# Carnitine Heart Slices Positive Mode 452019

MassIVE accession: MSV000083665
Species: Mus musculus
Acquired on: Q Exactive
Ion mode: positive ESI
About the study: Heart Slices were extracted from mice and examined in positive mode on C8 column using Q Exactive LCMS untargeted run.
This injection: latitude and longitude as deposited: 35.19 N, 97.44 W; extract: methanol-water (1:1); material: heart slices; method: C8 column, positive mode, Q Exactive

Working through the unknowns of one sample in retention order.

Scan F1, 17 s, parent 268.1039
136.0618(999) (C5H6N5+ (loss of C5H8O4)),137.0458(352) (C5H5N4O+ (loss of C5H9NO3)),268.1035(125) (precursor),137.0660(45)
-> [M+H]+ of C10H13N5O4; best candidate, uncertain: Adenosine, Nc1ncnc2c1ncn2C1OC(CO)C(O)C1O. Class: Purine nucleosides.
Possible structures for C10H13N5O4 [M+H]+ (probability): Adenosine, Nc1ncnc2c1ncn2C1OC(CO)C(O)C1O, p=69%; not listed, p=31%

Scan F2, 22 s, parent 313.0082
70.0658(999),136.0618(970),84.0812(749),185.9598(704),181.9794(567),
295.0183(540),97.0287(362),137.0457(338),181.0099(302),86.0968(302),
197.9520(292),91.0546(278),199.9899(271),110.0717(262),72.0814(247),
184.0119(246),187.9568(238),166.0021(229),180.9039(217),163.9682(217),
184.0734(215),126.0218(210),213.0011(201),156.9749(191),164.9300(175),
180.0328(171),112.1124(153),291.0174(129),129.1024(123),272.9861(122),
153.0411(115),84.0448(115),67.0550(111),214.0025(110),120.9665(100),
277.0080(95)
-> Low-mass fragments fit 112.1124 C7H14N+, 110.0717 C5H8N3+, 97.0287 C5H5O2+, 91.0546 C7H7+, 86.0968 C5H12N+, 84.0812 C5H10N+, 84.0448 C4H6NO+, 72.0814 C4H10N+, 70.0658 C4H8N+, 67.0550 C5H7+. Possible markers: 110.0717 (histidine immonium), 91.0546 (benzyl or tropylium), 84.0812 (lysine or pipecolate immonium). Formula: undetermined. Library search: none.

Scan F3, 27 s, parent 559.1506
159.0278(999),291.0701(781),137.0458(236),136.0616(201),104.1072(148) (C5H14NO+),
185.9593(127),84.0813(107) (C5H10N+),169.9853(102),70.0658(62) (C4H8N+),81.0340(61) (C5H5O+),
160.0314(54),112.0510(49) (C4H6N3O+),97.0288(46) (C5H5O2+),184.0737(46) (C10H11NNaO+),181.9789(45),
292.0714(42),86.0969(41) (C5H12N+)
-> [2M+Na]+ of C10H12N4O5; best candidate, uncertain: Inosine, O=c1nc[nH]c2c1ncn2C1OC(CO)C(O)C1O. This ion alone may not settle the call.
